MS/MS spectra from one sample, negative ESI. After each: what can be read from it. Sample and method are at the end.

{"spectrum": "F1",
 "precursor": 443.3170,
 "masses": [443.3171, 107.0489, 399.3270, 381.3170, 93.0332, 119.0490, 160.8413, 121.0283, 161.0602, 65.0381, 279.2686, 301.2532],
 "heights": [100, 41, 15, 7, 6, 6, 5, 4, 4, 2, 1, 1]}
Likely formula C28H44O4 ([M-H]-, ion C28H43O4-). Collision energy 27.5.

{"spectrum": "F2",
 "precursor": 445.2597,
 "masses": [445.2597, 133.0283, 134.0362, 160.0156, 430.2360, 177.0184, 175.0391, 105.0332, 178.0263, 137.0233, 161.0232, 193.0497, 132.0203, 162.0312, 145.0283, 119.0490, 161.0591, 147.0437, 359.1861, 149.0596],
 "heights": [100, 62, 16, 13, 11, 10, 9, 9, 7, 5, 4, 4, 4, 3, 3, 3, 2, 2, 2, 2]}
Likely formula C26H38O6 ([M-H]-, ion C26H37O6-). Collision energy 27.5.

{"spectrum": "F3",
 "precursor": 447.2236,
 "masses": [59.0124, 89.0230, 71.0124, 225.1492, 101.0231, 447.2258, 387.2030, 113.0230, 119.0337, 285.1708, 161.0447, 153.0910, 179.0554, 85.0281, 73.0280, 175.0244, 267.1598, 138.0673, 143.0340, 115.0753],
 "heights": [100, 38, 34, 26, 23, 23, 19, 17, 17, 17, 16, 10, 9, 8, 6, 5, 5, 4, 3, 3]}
Neutral losses: C2H4O2 to 387.2030, C6H10O5 to 285.1708. No formula scored well. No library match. Collision energy 27.5.

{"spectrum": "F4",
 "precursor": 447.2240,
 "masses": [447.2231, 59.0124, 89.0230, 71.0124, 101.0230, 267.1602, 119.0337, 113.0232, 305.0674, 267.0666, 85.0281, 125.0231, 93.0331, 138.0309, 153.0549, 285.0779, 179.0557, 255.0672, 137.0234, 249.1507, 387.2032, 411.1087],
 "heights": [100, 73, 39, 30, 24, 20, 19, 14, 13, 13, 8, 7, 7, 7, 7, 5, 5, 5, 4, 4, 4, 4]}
Likely formula C21H36O10 ([M-H]-, ion C21H35O10-). Collision energy 27.5.

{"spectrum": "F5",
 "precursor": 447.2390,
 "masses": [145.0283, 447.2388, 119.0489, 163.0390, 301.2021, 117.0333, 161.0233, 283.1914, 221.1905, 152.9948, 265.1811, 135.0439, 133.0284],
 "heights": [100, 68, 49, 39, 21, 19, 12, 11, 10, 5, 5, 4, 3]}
No formula scored well. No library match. Collision energy 27.5.

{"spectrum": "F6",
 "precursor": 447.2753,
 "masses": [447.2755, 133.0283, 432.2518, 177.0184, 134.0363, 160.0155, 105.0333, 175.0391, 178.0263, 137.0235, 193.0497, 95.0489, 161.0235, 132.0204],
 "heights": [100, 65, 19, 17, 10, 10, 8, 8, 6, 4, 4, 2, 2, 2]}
Likely formula C26H40O6 ([M-H]-, ion C26H39O6-). Collision energy 27.5.

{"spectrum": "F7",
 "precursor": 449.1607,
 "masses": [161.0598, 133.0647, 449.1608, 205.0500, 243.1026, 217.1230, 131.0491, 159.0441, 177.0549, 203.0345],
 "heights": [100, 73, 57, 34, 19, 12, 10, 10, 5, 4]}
No formula scored well. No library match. Collision energy 27.5.

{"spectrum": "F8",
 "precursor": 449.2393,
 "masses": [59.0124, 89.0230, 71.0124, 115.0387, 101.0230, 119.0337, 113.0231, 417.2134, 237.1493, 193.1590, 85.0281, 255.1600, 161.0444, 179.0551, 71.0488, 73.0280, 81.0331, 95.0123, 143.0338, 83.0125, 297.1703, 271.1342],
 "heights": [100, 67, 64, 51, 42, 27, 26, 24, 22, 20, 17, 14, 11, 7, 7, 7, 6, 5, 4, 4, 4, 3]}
Ion formula probably C21H37O10-. This spectrum alone may not be enough to confirm it. Collision energy 27.5.

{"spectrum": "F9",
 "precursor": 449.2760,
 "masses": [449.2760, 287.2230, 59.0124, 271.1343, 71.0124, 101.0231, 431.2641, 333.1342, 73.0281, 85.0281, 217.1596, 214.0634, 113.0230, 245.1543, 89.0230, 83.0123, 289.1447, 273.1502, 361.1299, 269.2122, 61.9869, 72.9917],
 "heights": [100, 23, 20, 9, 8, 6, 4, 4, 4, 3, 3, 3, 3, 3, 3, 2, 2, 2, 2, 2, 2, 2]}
Neutral losses: C6H10O5 to 287.2230. Tentative formulas, best first: C23H37N4O5-, score 0.43. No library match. Collision energy 27.5.

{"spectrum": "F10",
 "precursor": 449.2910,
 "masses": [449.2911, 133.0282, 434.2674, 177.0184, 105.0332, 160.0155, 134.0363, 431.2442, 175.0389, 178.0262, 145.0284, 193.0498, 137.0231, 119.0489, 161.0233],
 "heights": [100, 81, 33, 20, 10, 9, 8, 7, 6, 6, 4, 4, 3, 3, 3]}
Likely formula C26H42O6 ([M-H]-, ion C26H41O6-). Collision energy 27.5.

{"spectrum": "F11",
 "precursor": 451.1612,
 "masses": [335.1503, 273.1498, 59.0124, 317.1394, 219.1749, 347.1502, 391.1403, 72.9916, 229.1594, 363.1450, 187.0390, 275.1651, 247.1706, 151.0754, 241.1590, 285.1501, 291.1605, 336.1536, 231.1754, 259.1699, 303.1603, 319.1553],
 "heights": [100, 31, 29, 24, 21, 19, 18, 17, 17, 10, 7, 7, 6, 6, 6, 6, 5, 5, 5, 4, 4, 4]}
Ion formula probably C22H27O10-. Collision energy 27.5.
Fragment ions: m/z 391.1403 C20H23O8- (loss of C2H4O2); m/z 363.1450 C19H23O7- (loss of C3H4O3); m/z 347.1502 C19H23O6- (loss of C3H4O4); m/z 335.1503 C18H23O6- (loss of C4H4O4); m/z 317.1394 C18H21O5- (loss of C4H6O5); m/z 291.1605 C17H23O4- (loss of C5H4O6); m/z 285.1501 C18H21O3- (loss of C4H6O7); m/z 275.1651 C17H23O3- (loss of C5H4O7); m/z 273.1498 C17H21O3- (loss of C5H6O7); m/z 259.1699 C17H23O2- (loss of C5H4O8); m/z 247.1706 C16H23O2-; m/z 231.1754 C16H23O-; m/z 229.1594 C16H21O-; m/z 219.1749 C15H23O-

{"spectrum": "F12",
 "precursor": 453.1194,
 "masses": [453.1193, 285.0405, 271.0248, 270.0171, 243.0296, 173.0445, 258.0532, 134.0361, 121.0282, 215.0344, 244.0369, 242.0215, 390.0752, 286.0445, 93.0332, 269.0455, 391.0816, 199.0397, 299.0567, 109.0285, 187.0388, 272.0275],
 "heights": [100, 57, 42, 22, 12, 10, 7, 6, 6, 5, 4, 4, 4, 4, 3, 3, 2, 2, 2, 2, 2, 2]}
Ion formula probably C24H21O9-. Collision energy 27.5.
Fragment ions: m/z 453.1193 C24H21O9- (precursor); m/z 391.0816 C22H15O7- (loss of C2H6O2); m/z 299.0567 C16H11O6- (loss of C8H10O3); m/z 285.0405 C15H9O6- (loss of C9H12O3); m/z 269.0455 C15H9O5- (loss of C9H12O4); m/z 258.0532 C14H10O5-•; m/z 243.0296 C13H7O5-; m/z 215.0344 C12H7O4-; m/z 199.0397 C12H7O3-

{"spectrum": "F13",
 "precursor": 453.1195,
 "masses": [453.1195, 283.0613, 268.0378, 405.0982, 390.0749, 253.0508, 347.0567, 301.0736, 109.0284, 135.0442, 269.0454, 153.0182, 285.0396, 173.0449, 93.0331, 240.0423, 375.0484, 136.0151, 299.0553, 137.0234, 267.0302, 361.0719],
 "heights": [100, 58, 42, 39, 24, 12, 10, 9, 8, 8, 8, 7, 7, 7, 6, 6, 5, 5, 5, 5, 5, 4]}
Ion formula probably C24H21O9-. Collision energy 27.5.
Fragment ions: m/z 453.1195 C24H21O9- (precursor); m/z 405.0982 C23H17O7- (loss of CH4O2); m/z 390.0749 C22H14O7-•; m/z 361.0719 C21H13O6- (loss of C3H8O3); m/z 347.0567 C20H11O6- (loss of C4H10O3); m/z 283.0613 C16H11O5- (loss of C8H10O4); m/z 269.0454 C15H9O5- (loss of C9H12O4); m/z 268.0378 C15H8O5-•; m/z 253.0508 C15H9O4-; m/z 240.0423 C14H8O4-•; m/z 173.0449 C7H9O5-

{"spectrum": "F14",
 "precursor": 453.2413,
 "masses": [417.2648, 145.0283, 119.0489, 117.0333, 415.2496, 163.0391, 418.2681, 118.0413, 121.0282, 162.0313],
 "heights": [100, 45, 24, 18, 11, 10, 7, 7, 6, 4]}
Likely formula C25H38O5 ([M+Cl]-, ion C25H38ClO5-). Collision energy 27.5.

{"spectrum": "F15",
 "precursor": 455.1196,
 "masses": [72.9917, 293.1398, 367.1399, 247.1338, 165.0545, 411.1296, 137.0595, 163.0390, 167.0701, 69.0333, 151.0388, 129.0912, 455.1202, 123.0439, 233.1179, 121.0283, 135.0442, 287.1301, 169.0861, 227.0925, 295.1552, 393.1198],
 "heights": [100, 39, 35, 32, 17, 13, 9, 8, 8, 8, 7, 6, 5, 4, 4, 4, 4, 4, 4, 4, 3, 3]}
Likely formula C20H24O12 ([M-H]-, ion C20H23O12-). Collision energy 27.5.
Fragment ions: m/z 455.1202 C20H23O12- (precursor); m/z 411.1296 C19H23O10- (loss of CO2); m/z 367.1399 C18H23O8- (loss of C2O4); m/z 293.1398 C16H21O5- (loss of C4H2O7); m/z 287.1301 C17H19O4- (loss of C3H4O8); m/z 247.1338 C15H19O3-; m/z 233.1179 C14H17O3-
Candidates for C20H24O12 [M-H]-, with the chance of each: O=C(O)C1(C(=O)O)C(CC2CO2)(CC2CO2)C(CC2CO2)(CC2CO2)C1(C(=O)O)C(=O)O 0.15; something else 0.85

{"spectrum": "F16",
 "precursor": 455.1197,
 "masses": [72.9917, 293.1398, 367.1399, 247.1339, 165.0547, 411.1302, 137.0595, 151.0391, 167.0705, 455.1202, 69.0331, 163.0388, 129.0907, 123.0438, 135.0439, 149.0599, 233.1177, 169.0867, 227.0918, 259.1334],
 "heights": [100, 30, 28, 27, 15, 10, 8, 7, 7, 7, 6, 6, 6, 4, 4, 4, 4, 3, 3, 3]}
Likely formula C20H24O12 ([M-H]-, ion C20H23O12-). Collision energy 27.5.

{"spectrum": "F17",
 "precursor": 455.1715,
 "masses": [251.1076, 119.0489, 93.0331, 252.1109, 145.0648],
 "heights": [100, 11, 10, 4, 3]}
Ion formula probably C25H27O8-. Collision energy 27.5.
Fragment ions: m/z 251.1076 C17H15O2-
Candidates for C25H28O8 [M-H]-, with the chance of each: C=CC(C=Cc1ccc(O)cc1)c1ccc(OC2C(O)C(O)C(C)(O)OC2(C)C(=O)O)cc1 0.14; something else 0.86

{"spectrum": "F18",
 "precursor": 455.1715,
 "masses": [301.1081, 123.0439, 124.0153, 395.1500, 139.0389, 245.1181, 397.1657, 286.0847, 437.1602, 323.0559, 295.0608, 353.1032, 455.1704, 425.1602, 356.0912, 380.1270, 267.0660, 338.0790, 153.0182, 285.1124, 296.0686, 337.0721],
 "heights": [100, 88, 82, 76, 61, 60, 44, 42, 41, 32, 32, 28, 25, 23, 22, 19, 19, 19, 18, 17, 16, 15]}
Ion formula probably C25H27O8-. Collision energy 27.5.
Fragment ions: m/z 455.1704 C25H27O8- (precursor); m/z 437.1602 C25H25O7- (loss of H2O); m/z 425.1602 C24H25O7- (loss of CH2O); m/z 397.1657 C23H25O6- (loss of C2H2O2); m/z 395.1500 C23H23O6- (loss of C2H4O2); m/z 380.1270 C22H20O6-•; m/z 356.0912 C19H16O7-•; m/z 353.1032 C20H17O6- (loss of C5H10O2); m/z 338.0790 C19H14O6-•; m/z 337.0721 C19H13O6- (loss of C6H14O2); m/z 323.0559 C18H11O6- (loss of C7H16O2); m/z 301.1081 C17H17O5- (loss of C8H10O3); m/z 296.0686 C17H12O5-•; m/z 295.0608 C17H11O5- (loss of C8H16O3); m/z 286.0847 C16H14O5-•; m/z 267.0660 C16H11O4- (loss of C9H16O4); m/z 245.1181 C15H17O3-

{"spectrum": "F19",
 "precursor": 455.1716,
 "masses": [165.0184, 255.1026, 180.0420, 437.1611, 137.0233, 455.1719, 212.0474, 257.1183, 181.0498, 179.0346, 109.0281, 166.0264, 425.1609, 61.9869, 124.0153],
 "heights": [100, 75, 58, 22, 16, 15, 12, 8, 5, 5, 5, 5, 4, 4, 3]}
Neutral losses: H2O to 437.1611. No formula scored well. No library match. Collision energy 27.5.

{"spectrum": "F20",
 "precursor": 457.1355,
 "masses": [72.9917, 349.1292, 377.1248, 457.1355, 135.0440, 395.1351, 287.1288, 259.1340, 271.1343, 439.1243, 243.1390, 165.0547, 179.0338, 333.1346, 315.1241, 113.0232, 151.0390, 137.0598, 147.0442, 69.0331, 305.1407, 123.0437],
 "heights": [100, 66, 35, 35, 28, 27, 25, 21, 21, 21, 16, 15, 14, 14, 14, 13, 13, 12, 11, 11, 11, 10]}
Likely formula C20H26O12 ([M-H]-, ion C20H25O12-). Collision energy 27.5.
Fragment ions: m/z 457.1355 C20H25O12- (precursor); m/z 439.1243 C20H23O11- (loss of H2O); m/z 395.1351 C19H23O9- (loss of CH2O3); m/z 377.1248 C19H21O8- (loss of CH4O4); m/z 349.1292 C18H21O7- (loss of C2H4O5); m/z 333.1346 C18H21O6- (loss of C2H4O6); m/z 315.1241 C18H19O5- (loss of C2H6O7); m/z 305.1407 C17H21O5- (loss of C3H4O7); m/z 287.1288 C17H19O4- (loss of C3H6O8); m/z 271.1343 C17H19O3- (loss of C3H6O9); m/z 259.1340 C16H19O3- (loss of C4H6O9); m/z 243.1390 C16H19O2-

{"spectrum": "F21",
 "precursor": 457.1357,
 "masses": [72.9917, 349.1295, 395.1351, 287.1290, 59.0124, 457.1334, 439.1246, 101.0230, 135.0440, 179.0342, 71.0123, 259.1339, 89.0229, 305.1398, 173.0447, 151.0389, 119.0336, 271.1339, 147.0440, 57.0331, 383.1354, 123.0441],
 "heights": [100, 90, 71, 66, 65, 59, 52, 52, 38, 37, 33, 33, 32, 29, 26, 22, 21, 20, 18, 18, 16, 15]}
Likely formula C20H26O12 ([M-H]-, ion C20H25O12-). Collision energy 27.5.

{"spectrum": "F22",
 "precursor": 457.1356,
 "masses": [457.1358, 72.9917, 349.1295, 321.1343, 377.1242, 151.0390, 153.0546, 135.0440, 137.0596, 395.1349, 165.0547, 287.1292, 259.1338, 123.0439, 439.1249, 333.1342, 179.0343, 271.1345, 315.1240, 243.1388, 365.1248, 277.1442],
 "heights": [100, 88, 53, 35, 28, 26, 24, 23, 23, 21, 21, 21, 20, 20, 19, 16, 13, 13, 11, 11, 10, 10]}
Likely formula C20H26O12 ([M-H]-, ion C20H25O12-). Collision energy 27.5.
Fragment ions: m/z 457.1358 C20H25O12- (precursor); m/z 439.1249 C20H23O11- (loss of H2O); m/z 395.1349 C19H23O9- (loss of CH2O3); m/z 377.1242 C19H21O8- (loss of CH4O4); m/z 365.1248 C18H21O8- (loss of C2H4O4); m/z 349.1295 C18H21O7- (loss of C2H4O5); m/z 333.1342 C18H21O6- (loss of C2H4O6); m/z 321.1343 C17H21O6- (loss of C3H4O6); m/z 315.1240 C18H19O5- (loss of C2H6O7); m/z 287.1292 C17H19O4- (loss of C3H6O8); m/z 277.1442 C16H21O4- (loss of C4H4O8); m/z 271.1345 C17H19O3- (loss of C3H6O9); m/z 259.1338 C16H19O3- (loss of C4H6O9); m/z 243.1388 C16H19O2-; m/z 179.0343 C9H7O4-

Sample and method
Study organism: Ginkgo biloba
MS platform: Q Exactive
Study: Reference metabolome of Ginkgo biloba, several tissues, redundant spectra removed
